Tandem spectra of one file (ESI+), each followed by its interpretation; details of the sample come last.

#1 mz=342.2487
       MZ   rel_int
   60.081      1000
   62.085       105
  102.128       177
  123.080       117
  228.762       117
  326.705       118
By mass alone: 102.128 C6H16N+, 60.081 C3H10N+. The spectrum may be mixed. Retention 43 s. Collision energy 30.

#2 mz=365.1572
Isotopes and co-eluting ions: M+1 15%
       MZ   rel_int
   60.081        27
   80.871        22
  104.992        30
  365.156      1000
Ion formula C14H30KO8+; adduct and structure open. Another ion of the same compound would help confirm this. Retention 44 s. Collision energy 30.

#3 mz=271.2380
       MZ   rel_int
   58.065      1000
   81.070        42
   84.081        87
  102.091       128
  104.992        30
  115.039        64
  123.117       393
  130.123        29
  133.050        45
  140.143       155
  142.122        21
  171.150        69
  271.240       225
Ion C15H31N2O2+, likely [M+H]+ of C15H30N2O2; structure open. Confidence 0.89. The spectrum may be mixed. Retention 44 s. Collision energy 30.
Peak formulas, by exact mass: 271.240 C15H31N2O2+ precursor | 171.150 C9H19N2O+ (C6H12O lost) | 140.143 C9H18N+ (C6H13NO2 lost) | 123.117 C9H15+ (C6H16N2O2 lost) | 102.091 C5H12NO+ (C10H19NO lost) | 84.081 C5H10N+ (C10H21NO2 lost) | 81.070 C6H9+ (C9H22N2O2 lost) | 58.065 C3H8N+

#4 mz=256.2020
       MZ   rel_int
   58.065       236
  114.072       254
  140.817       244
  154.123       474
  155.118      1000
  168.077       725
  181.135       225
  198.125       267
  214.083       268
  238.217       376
By mass alone: 155.118 C8H15N2O+, 154.123 C9H16NO+, 58.065 C3H8N+. The spectrum may be mixed. Retention 43 s. Collision energy 30.

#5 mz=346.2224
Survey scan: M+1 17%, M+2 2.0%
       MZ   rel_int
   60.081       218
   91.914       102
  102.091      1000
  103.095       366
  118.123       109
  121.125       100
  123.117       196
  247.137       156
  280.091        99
Best ion formula, uncertain: C17H32NO6+. Confidence 0.60. Retention 43 s. Collision energy 30.
Peak formulas, by exact mass: 123.117 C9H15+ | 118.123 C6H16NO+ | 102.091 C5H12NO+ | 60.081 C3H10N+

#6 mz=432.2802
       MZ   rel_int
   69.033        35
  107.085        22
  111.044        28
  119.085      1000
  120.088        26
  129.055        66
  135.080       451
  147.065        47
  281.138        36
[M+NH4]+ of C18H38O10, probably Nonaethylene glycol, OCCOCCOCCOCCOCCOCCOCCOCCOCCO. Likely class: Organooxygen compounds. This scan alone may not settle the call. Confidence 0.85. The spectrum may be mixed. Retention 44 s. Collision energy 30.
Peak formulas, by exact mass: 147.065 C6H11O4+ | 135.080 C9H11O+ | 129.055 C6H9O3+ | 119.085 C9H11+
Structure candidates for C18H38O10 [M+NH4]+, most likely first: Nonaethylene glycol, OCCOCCOCCOCCOCCOCCOCCOCCOCCO, p=0.85 | not listed, p=0.15

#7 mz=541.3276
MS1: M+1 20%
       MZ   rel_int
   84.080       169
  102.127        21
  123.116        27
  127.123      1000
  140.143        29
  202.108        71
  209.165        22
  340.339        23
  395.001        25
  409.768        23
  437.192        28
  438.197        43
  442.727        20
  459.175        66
By mass alone: 127.123 C7H15N2+, 84.080 C5H10N+. Possible markers: 84.080 (lysine or pipecolate immonium). Ranked ion formulas (unconfirmed): C31H45N2O6+, score 0.28. Retention 44 s. Collision energy 30.

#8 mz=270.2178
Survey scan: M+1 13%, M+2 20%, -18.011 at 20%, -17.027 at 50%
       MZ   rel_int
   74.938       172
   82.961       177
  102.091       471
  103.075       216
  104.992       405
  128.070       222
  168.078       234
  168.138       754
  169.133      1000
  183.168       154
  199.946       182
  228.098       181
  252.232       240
By mass alone: 169.133 C9H17N2O+, 168.138 C10H18NO+, 128.070 C6H10NO2+, 103.075 C5H11O2+, 102.091 C5H12NO+. Ranked ion formulas (unconfirmed): C14H28N3O2+, score 0.27. Retention 43 s. Collision energy 30.

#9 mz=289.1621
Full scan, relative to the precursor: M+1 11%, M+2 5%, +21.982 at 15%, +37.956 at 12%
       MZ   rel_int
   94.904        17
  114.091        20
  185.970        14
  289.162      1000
Ion formula C12H26NaO6+; adduct and structure open. Another ion of the same compound would help confirm this. Retention 44 s. Collision energy 30.

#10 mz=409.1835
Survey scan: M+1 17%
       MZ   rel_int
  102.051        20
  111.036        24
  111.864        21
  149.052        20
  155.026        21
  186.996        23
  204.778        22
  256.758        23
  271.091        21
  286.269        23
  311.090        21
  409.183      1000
Best ion formula, uncertain: C16H34KO9+. Another ion of the same compound would help confirm this. Retention 44 s. Collision energy 30.

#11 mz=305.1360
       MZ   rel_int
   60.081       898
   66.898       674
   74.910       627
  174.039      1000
Ion formula C12H26KO6+; adduct and structure open. Another ion of the same compound would help confirm this. The spectrum may be mixed. Retention 44 s. Collision energy 30.

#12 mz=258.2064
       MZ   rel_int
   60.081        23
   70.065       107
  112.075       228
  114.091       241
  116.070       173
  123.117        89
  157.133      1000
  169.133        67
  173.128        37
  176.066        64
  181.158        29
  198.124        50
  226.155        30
Best ion formula, uncertain: C14H28NO3+. This scan alone may not settle the call. The spectrum may be mixed. Retention 44 s. Collision energy 30.

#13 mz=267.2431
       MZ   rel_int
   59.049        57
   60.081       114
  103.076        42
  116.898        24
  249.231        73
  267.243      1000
Best ion formula, uncertain: C16H31N2O+. Confidence 0.54. The spectrum may be mixed. Retention 44 s. Collision energy 30.
Peak formulas, by exact mass: 267.243 C16H31N2O+ precursor | 60.081 C3H10N+ | 59.049 C3H7O+

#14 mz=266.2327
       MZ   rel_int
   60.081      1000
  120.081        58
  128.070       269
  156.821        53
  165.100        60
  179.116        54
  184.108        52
By mass alone: 60.081 C3H10N+. The spectrum may be mixed. Retention 44 s. Collision energy 30.

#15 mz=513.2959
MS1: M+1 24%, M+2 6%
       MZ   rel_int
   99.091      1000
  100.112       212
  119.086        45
Ranked ion formulas (unconfirmed): C29H41N2O6+, score 0.75. Assuming C29H41N2O6+: fragment formulas: 119.086 C9H11+, 100.112 C6H14N+, 99.091 C5H11N2+. Retention 44 s. Collision energy 30.

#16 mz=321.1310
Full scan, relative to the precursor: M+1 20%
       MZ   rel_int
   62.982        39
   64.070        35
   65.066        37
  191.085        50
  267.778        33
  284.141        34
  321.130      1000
Ion formula C12H26KO7+; adduct and structure open. Another ion of the same compound would help confirm this. Retention 44 s. Collision energy 30.

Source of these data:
Source: Caenorhabditis elegans
Acquired on: Thermo Orbitrap ID-X Tribrid
Material: whole worms (day 1 adults)
Time: day 1 adult
Medium: NGM plates with OP50, 51 mM NaCl
Genotype: wild type
Method: positive mode lipidomics, C18
Sample: sample source: C.Elegans tissue
Dataset: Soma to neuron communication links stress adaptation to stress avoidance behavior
